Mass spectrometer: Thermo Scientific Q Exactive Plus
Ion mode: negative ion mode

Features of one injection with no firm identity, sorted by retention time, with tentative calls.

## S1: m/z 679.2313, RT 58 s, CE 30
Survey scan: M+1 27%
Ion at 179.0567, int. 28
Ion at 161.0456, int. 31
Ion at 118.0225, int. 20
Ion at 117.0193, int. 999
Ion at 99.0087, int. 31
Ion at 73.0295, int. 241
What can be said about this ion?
Not annotated.

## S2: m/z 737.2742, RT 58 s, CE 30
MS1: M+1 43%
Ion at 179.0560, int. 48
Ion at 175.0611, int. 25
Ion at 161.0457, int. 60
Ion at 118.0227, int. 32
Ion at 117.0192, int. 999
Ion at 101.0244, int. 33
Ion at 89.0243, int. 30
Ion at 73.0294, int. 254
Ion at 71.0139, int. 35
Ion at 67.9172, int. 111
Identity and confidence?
Ranked ion formulas (unconfirmed): C29H45N4O18-, score 0.12.

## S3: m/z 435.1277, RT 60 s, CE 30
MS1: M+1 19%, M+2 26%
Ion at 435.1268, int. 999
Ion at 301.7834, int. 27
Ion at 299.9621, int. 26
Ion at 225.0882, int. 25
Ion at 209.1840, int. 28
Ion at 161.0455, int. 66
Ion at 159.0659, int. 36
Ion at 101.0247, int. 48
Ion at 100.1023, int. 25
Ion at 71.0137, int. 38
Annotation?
The ion is C15H28ClO12-. Another ion of the same compound would help confirm this.

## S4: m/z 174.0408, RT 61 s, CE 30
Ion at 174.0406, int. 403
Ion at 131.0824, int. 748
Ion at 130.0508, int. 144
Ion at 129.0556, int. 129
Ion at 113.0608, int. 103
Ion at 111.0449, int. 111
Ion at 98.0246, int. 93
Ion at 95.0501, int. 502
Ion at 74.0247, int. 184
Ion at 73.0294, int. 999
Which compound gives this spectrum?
The ion is C6H8NO5-. The spectrum may be mixed.

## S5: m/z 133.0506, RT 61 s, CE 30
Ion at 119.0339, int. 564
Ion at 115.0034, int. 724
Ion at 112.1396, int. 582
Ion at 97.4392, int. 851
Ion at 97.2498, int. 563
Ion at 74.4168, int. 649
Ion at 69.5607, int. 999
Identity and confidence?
The ion is C5H9O4-. Much of the strong signal is not assigned to this ion. The spectrum may be mixed.

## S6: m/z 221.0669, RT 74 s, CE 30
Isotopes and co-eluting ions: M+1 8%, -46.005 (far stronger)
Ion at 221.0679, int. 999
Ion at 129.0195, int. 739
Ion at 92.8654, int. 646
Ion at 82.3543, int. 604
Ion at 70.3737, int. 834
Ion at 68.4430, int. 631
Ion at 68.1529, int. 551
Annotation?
Ion formula probably C8H13O7-. A better scan would help confirm this. Much of the strong signal is not assigned to this ion.

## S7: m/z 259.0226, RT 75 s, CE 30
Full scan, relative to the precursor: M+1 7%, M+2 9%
Ion at 225.0517, int. 25
Ion at 176.0640, int. 34
Ion at 175.0610, int. 999
Ion at 130.0871, int. 82
Ion at 95.0503, int. 36
Ion at 73.0295, int. 56 "C3H5O2-"
Ion at 61.9884, int. 59
What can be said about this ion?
Likely formula C7H12O8 ([M+Cl]-, ion C7H12ClO8-). Class: Organooxygen compounds. Another ion of the same compound would help confirm this. Confidence 0.83.

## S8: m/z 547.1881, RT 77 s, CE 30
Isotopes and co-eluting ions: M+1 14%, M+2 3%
Ion at 161.0456, int. 63 "C6H9O5-"
Ion at 159.0663, int. 20
Ion at 148.0437, int. 110
Ion at 147.0299, int. 999 "C5H7O5-"
Ion at 129.0193, int. 425 "C5H5O4-"
Ion at 103.0401, int. 38
Ion at 101.0244, int. 55 "C4H5O3-"
Ion at 85.0295, int. 50 "C4H5O2-"
What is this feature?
Ion formula probably C20H35O17-. Another ion of the same compound would help confirm this. Confidence 0.90.

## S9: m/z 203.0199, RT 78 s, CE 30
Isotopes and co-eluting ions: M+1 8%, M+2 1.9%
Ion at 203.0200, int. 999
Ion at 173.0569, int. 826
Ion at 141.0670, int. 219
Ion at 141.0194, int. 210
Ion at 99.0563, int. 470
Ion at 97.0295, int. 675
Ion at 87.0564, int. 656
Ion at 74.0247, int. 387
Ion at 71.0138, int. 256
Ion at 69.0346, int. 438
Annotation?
Likely formula C7H8O7 ([M-H]-, ion C7H7O7-). Much of the strong signal is not assigned to this ion.

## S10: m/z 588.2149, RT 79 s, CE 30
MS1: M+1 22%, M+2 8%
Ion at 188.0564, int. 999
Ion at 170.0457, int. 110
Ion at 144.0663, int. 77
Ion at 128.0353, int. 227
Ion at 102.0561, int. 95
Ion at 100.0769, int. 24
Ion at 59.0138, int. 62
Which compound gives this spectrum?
Not annotated.

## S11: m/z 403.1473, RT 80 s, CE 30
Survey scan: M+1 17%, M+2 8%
Ion at 403.1463, int. 196 "C15H23N4O9- (precursor)"
Ion at 385.1362, int. 999 "C15H21N4O8-"
Ion at 341.1096, int. 114 "C13H17N4O7-"
Ion at 257.0775, int. 116 "C10H13N2O6-"
Ion at 225.0518, int. 802 "C9H9N2O5-"
Ion at 128.0352, int. 408 "C5H6NO3-"
Ion at 115.0511, int. 579 "C4H7N2O2-"
Ion at 96.0090, int. 784 "C4H2NO2-"
Ion at 84.0454, int. 146 "C4H6NO-"
Ion at 73.0407, int. 133 "C2H5N2O-"
What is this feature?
Likely formula C15H24N4O9 ([M-H]-, ion C15H23N4O9-). Confidence 0.77.
Candidates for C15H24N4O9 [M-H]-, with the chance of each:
  Glu-Glu-Gln, NC(=O)CCC(NC(=O)C(CCC(=O)O)NC(=O)C(N)CCC(=O)O)C(=O)O (0.07)
  CC(O)C(=O)NC(C)C(=O)NC(CC(=O)O)C(=O)NC(CCC(N)=O)C(=O)O (in silico) (0.04)
  not listed (0.89)

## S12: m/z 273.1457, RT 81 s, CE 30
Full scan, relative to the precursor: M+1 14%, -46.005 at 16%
Ion at 256.0943, int. 447
Ion at 230.1150, int. 602
Ion at 229.9573, int. 999
Ion at 227.0677, int. 614
Ion at 139.0401, int. 616 "C7H7O3-"
Ion at 131.0824, int. 596 "C5H11N2O2-"
Ion at 128.0354, int. 692 "C5H6NO3-"
Ion at 109.0405, int. 375 "C5H5N2O-"
Ion at 95.0500, int. 469 "C6H7O-"
Ion at 89.0244, int. 423 "C3H5O3-"
Identity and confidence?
The ion is C12H21N2O5-. A better scan would help confirm this. Confidence 0.91.

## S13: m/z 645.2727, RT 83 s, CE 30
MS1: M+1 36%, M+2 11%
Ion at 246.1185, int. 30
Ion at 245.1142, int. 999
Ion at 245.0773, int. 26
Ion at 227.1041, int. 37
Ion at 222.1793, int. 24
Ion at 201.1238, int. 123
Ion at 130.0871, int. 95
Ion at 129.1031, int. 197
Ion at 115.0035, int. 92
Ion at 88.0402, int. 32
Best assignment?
No confident match or formula.

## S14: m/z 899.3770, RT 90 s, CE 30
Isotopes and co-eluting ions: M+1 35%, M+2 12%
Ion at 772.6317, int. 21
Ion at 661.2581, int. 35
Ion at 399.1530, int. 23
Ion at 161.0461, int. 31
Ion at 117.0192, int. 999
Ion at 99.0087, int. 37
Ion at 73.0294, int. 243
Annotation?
Unassigned.

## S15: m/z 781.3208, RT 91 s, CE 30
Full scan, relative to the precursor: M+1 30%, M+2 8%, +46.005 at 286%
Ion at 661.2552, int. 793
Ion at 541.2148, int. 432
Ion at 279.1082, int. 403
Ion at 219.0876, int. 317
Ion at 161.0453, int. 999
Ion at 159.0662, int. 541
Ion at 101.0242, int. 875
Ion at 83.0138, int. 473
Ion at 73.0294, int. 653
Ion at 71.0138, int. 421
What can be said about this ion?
No annotation.
